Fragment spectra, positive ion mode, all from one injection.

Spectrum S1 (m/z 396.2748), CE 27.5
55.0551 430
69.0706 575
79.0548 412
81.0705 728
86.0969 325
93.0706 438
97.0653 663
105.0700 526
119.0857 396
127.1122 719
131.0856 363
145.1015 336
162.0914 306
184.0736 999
Fragments with one fitting formula: 127.1122 C8H15O+, 97.0653 C6H9O+, 81.0705 C6H9+. No confident formula. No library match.

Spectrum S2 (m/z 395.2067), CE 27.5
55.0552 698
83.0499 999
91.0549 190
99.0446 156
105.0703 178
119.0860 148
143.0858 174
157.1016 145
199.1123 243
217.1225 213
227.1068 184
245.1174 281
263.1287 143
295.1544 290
C21H31O7+; most likely C21H30O7 as [M+H]+. No structure assigned. (p = 0.90).

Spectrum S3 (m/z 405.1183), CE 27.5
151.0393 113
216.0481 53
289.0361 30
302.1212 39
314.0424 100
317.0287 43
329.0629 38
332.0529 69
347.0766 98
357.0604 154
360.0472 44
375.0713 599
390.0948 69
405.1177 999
Tentatively 5,4'-Dihydroxy-3,6,7,8,3'-pentamethoxyflavone, COc1cc(-c2oc3c(OC)c(OC)c(OC)c(O)c3c(=O)c2OC)ccc1O or a related isomer (C20H20O9, [M+H]+). Likely class: Flavonoids. (p = 0.51).
Chance of each structure for C20H20O9 [M+H]+: 5,4'-Dihydroxy-3,6,7,8,3'-pentamethoxyflavone, COc1cc(-c2oc3c(OC)c(OC)c(OC)c(O)c3c(=O)c2OC)ccc1O 8%; 5,3'-dihydroxy-3,6,7,8,4'-pentamethoxyflavone, COc1ccc(-c2oc3c(OC)c(OC)c(OC)c(O)c3c(=O)c2OC)cc1O 3%; COc1cc(-c2oc3c(OC)c(OC)c(O)c(OC)c3c(=O)c2OC)ccc1O 3%; COc1cc(-c2oc3c(OC)c(OC)c(OC)c(OC)c3c(=O)c2O)ccc1O 3%; other 83%

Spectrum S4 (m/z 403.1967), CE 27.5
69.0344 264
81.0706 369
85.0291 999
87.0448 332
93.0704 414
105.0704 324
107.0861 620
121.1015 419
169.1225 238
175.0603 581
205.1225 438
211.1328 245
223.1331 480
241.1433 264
Precursor loses C6H10O5 to 241.1433, C6H12O6 to 223.1331. C19H31O9+; most likely C19H30O9 as [M+H]+. No structure assigned. (p = 0.80).

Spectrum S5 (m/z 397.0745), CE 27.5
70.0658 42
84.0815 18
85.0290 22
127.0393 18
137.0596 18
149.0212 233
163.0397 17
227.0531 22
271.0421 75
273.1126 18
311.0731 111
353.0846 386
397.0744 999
Precursor loses CO2 to 353.0846. Fragments with one fitting formula: 85.0290 C4H5O2+, 70.0658 C4H8N+. No confident formula. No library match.

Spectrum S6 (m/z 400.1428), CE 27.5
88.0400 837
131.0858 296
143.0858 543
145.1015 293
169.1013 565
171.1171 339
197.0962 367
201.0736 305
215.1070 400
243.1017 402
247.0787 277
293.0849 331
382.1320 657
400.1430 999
Precursor loses H2O to 382.1320. Ion formula probably C18H26NO7S+. (p = 0.83).

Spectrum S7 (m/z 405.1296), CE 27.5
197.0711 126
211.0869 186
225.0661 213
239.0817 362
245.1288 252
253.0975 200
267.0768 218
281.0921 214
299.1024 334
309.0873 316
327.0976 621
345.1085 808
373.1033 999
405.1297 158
Precursor loses CH4O to 373.1033, C2H4O2 to 345.1085, C6H12O6 to 225.0661. C19H21N2O8+; most likely C19H20N2O8 as [M+H]+. No structure assigned. (p = 0.83).

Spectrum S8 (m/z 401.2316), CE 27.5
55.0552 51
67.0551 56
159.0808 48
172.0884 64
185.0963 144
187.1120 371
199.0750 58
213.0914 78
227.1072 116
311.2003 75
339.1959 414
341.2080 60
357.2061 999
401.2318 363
Candidate ion formulas, none certain: C24H33O5+, score 0.35. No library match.

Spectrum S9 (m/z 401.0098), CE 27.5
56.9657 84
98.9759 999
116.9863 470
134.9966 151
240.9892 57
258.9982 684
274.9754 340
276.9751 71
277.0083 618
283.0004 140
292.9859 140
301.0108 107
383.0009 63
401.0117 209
Likely calcium adduct ion: CaC13H15NO9S+. (p = 0.72).

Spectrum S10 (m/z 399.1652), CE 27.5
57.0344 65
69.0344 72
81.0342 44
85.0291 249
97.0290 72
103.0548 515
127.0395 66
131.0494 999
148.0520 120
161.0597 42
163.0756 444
Tentatively COc1cc(C=CCO)ccc1OC(CO)COC1OC(CO)C(O)C(O)C1O or a related isomer (C19H28O10, [M+H-H2O]+). (p = 0.50).
Chance of each structure for C19H28O10 [M+H-H2O]+: COc1cc(C=CCO)ccc1OC(CO)COC1OC(CO)C(O)C(O)C1O 14%; COc1cc(C=CCOC(CO)COC2OC(CO)C(O)C(O)C2O)ccc1O 4%; other 82%

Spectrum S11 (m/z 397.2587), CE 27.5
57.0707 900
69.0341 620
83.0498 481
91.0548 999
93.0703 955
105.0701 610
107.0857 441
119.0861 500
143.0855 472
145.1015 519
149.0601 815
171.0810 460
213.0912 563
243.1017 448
Ion formula probably C22H37O6+. (p = 0.83).

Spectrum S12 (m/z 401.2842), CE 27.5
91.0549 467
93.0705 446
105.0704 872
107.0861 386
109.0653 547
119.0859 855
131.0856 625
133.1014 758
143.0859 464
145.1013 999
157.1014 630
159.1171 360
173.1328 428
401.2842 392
Fragments with one fitting formula: 145.1013 C11H13+, 119.0859 C9H11+, 105.0704 C8H9+. Candidate ion formulas, none certain: C29H37O+, score 0.88. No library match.

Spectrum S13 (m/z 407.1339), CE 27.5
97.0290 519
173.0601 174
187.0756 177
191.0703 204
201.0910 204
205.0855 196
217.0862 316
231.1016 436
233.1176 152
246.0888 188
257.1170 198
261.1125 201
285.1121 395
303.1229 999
Precursor loses C6H8O6 to 231.1016. C20H23O9+; most likely C20H22O9 as [M+H]+. No structure assigned. (p = 0.82).

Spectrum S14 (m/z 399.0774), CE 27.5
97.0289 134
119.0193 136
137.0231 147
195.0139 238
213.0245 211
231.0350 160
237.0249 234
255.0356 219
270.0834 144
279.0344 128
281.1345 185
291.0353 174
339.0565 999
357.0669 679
Precursor loses C2H2O to 357.0669, C2H4O2 to 339.0565, C6H10O5 to 237.0249. Fragments with one fitting formula: 97.0289 C5H5O2+. No confident formula. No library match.

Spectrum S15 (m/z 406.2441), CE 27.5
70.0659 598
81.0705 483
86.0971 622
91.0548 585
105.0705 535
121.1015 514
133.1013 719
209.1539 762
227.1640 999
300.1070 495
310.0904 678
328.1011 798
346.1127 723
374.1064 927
Ion formula probably C19H36NO8+. (p = 0.84).

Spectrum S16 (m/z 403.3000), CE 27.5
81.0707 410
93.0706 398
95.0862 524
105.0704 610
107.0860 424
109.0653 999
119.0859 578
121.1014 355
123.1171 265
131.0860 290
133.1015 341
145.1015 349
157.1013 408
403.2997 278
Fragments with one fitting formula: 119.0859 C9H11+, 109.0653 C7H9O+, 105.0704 C8H9+. Candidate ion formulas, none certain: C29H39O+, score 0.83. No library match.

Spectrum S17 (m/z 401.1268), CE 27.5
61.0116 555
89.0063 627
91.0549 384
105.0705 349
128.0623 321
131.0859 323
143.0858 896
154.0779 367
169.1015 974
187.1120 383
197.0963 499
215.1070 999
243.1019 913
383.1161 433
Precursor loses H2O to 383.1161. Fragments with one fitting formula: 169.1015 C13H13+, 143.0858 C11H11+, 91.0549 C7H7+. Candidate ion formulas, none certain: C18H25O8S+, score 0.88. If right, neutral C18H24O8S, [M+H]+. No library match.

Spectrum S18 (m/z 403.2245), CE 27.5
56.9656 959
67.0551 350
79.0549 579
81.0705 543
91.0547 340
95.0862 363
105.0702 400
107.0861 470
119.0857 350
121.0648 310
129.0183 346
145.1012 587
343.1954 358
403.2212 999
Fragments with one fitting formula: 145.1012 C11H13+, 81.0705 C6H9+, 79.0549 C6H7+. No confident formula. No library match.

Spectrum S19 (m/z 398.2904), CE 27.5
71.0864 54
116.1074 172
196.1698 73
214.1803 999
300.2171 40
Ion formula probably C22H40NO5+. (p = 0.79).

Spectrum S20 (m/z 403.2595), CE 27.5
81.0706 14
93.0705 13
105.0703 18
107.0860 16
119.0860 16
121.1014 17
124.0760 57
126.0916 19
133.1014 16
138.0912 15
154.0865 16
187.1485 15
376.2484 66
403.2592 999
Precursor loses HCN to 376.2484. Ion formula probably C23H35N2O4+. (p = 0.83).

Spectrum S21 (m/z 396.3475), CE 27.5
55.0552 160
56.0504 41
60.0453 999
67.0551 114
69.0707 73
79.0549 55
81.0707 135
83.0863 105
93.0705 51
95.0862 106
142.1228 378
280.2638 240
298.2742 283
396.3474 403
Probably Cer 24:2;O2, C24H45NO3, as [M+H]+. (p = 0.71).

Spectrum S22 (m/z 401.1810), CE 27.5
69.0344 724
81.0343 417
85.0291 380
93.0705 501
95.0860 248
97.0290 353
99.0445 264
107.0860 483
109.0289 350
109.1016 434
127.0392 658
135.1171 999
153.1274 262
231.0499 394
C19H29O9+; most likely C19H28O9 as [M+H]+. No structure assigned. (p = 0.82).

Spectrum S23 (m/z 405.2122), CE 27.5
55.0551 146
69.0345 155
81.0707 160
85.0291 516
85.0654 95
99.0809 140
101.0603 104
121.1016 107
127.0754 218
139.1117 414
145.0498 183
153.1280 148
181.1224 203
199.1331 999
C19H33O9+; most likely C19H32O9 as [M+H]+. No structure assigned. (p = 0.77).

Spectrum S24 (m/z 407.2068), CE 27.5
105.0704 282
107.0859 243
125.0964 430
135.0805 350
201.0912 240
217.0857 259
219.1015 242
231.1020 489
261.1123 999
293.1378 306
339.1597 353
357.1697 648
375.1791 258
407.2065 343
C22H31O7+; most likely C22H30O7 as [M+H]+. No structure assigned. (p = 0.72).

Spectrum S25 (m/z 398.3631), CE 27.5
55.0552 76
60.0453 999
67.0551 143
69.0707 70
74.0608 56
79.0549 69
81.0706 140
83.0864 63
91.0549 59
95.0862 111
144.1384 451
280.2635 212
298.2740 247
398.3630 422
Probably Cer 24:1;O2, C24H47NO3, as [M+H]+. (p = 0.77).

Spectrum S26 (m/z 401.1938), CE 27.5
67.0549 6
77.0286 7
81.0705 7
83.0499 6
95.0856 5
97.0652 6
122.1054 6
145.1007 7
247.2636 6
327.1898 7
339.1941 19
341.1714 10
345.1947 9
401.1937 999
Ion formula probably C21H30NaO6+. (p = 0.85).

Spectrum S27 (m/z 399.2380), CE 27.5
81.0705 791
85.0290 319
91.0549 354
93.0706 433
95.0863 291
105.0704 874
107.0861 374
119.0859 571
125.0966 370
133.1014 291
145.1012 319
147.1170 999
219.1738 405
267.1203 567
Fragments with one fitting formula: 147.1170 C11H15+, 105.0704 C8H9+, 81.0705 C6H9+. No confident formula. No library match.

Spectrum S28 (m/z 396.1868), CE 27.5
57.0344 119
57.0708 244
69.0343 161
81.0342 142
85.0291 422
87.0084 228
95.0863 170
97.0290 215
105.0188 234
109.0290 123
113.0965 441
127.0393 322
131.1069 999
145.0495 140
Ion formula probably C16H30NO10+. (p = 0.83).

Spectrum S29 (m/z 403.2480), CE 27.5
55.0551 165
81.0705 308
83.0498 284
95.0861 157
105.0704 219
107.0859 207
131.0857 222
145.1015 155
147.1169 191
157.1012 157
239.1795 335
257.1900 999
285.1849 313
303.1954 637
Precursor loses C6H10O4 to 257.1900. C24H35O5+; most likely C24H34O5 as [M+H]+. No structure assigned. (p = 0.88).

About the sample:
Study organism: Helianthus annuus
Instrument: Q Exactive
Dataset: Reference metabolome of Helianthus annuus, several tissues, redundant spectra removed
